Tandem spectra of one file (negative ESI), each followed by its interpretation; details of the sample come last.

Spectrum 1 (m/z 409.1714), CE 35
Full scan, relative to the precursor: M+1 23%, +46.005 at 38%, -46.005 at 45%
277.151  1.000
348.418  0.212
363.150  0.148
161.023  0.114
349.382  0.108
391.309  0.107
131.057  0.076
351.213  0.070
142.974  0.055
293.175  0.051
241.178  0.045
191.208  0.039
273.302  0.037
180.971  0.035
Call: Tentative composition C17H29O11-. This ion alone may not settle the call. RT 32.4 min.

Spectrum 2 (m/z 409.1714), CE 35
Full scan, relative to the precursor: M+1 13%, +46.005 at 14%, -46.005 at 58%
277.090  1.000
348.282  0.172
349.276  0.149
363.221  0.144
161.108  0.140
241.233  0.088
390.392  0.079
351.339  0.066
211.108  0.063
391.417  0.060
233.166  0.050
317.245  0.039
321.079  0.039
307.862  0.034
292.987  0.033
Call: Tentative composition C17H29O11-. This ion alone may not settle the call. Much of the strong signal is not assigned to this ion. RT 32.5 min.

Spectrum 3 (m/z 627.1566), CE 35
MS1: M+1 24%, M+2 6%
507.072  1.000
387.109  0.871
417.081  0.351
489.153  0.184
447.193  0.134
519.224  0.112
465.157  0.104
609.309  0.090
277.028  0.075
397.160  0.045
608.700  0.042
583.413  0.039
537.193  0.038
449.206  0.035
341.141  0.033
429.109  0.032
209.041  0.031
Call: Tentative composition C27H31O17-. A better scan would help confirm this. Much of the strong signal is not assigned to this ion. RT 32.5 min.

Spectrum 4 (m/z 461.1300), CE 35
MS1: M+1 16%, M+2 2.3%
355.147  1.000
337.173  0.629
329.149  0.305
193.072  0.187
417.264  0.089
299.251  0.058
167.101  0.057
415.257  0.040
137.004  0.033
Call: No confident match or formula. RT 32.5 min.

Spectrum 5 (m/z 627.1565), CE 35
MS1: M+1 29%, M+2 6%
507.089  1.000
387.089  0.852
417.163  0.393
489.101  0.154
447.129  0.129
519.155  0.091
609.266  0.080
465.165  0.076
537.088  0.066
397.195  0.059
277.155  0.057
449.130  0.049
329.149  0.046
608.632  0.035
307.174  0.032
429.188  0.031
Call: Tentative composition C27H31O17-. A better scan would help confirm this. RT 32.5 min.

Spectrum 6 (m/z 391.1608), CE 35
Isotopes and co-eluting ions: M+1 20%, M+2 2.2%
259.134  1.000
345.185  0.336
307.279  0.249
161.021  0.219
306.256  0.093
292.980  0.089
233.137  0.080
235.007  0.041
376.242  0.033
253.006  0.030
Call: Tentative composition C17H27O10-. A better scan would help confirm this. RT 32.6 min.
Peaks:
- 259.134 = C16H19O3-

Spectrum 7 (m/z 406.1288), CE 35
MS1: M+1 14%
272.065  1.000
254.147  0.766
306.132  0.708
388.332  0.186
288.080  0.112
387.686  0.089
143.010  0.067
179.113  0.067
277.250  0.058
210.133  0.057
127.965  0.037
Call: Ranked ion formulas (unconfirmed): C15H24N3O8S- 0.38. RT 32.6 min.

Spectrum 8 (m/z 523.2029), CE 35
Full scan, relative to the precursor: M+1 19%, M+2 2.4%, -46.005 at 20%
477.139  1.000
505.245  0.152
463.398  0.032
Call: Ranked ion formulas (unconfirmed): C35H27N2O3- 0.39. RT 32.7 min.

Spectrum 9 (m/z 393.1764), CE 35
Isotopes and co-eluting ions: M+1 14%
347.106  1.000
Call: Tentative composition C17H29O10-. A better scan would help confirm this. Much of the strong signal is not assigned to this ion. RT 32.7 min.

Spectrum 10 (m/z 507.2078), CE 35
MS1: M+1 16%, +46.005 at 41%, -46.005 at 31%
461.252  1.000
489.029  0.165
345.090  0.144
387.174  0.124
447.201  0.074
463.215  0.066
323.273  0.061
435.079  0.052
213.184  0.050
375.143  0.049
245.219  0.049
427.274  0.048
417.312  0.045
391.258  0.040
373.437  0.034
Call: Tentative composition C22H35O13-. A better scan would help confirm this. Much of the strong signal is not assigned to this ion. RT 32.7 min.

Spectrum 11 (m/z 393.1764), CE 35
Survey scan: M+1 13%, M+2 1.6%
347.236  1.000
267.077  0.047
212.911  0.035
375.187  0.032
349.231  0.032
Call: Tentative composition C17H29O10-. A better scan would help confirm this. Much of the strong signal is not assigned to this ion. RT 32.7 min.

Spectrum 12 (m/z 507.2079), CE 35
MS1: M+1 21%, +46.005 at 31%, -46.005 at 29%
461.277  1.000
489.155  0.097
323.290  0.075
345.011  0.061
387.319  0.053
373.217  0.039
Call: Tentative composition C22H35O13-. A better scan would help confirm this. Much of the strong signal is not assigned to this ion. RT 32.7 min.

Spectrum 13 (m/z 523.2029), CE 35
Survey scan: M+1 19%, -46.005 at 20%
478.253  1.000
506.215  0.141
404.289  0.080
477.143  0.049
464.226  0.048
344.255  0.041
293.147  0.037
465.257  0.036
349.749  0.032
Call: Tentative composition C22H35O14-. A better scan would help confirm this. Much of the strong signal is not assigned to this ion. RT 32.8 min.

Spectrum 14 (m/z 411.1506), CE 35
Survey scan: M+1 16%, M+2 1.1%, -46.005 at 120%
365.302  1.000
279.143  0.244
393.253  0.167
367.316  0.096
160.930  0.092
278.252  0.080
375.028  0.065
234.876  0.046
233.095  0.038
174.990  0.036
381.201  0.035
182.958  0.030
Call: Tentative composition C16H27O12-. Much of the strong signal is not assigned to this ion. RT 32.8 min.

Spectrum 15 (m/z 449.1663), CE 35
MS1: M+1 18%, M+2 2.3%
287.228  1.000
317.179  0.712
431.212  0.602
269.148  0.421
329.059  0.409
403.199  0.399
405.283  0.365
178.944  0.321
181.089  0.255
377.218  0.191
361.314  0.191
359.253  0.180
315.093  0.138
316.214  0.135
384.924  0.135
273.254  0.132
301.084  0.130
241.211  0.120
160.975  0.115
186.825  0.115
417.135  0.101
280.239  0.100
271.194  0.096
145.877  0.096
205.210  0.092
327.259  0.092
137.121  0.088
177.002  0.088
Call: Tentative composition C19H29O12-. A better scan would help confirm this. Much of the strong signal is not assigned to this ion. RT 32.8 min.

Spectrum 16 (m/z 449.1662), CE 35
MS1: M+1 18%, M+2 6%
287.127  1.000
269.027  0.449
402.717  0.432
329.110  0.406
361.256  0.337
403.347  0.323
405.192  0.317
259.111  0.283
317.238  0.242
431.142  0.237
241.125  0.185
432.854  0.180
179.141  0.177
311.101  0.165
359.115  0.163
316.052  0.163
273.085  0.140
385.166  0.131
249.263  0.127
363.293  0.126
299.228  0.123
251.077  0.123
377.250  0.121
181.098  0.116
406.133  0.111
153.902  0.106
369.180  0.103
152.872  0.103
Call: Tentative composition C19H29O12-. A better scan would help confirm this. Much of the strong signal is not assigned to this ion. RT 32.9 min.

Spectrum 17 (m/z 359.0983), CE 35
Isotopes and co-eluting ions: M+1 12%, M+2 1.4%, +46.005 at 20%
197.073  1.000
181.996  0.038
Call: Ion formula C15H19O10-; adduct and structure open. A better scan would help confirm this. Much of the strong signal is not assigned to this ion. RT 32.9 min.

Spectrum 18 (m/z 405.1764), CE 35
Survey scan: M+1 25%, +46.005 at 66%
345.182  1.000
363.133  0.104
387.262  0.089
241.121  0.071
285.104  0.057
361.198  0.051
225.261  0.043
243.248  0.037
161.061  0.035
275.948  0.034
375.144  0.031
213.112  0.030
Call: Tentative composition C18H29O10-. A better scan would help confirm this. Much of the strong signal is not assigned to this ion. RT 32.9 min.

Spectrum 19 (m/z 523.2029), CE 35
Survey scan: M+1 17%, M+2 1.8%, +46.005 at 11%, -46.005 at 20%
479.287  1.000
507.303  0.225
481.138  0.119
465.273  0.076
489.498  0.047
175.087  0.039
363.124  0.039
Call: Tentative composition C22H35O14-. A better scan would help confirm this. Much of the strong signal is not assigned to this ion. RT 32.9 min.

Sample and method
Listed for the study as a whole: Petroselinum crispum, blank sample
Acquired on: LTQ-FT (Thermo Fisher Scientific)
Sample: cultivar: Paramount; tissue: shoot; organism: Petroselinum crispum
Data set: LC-MS analysis of parsley
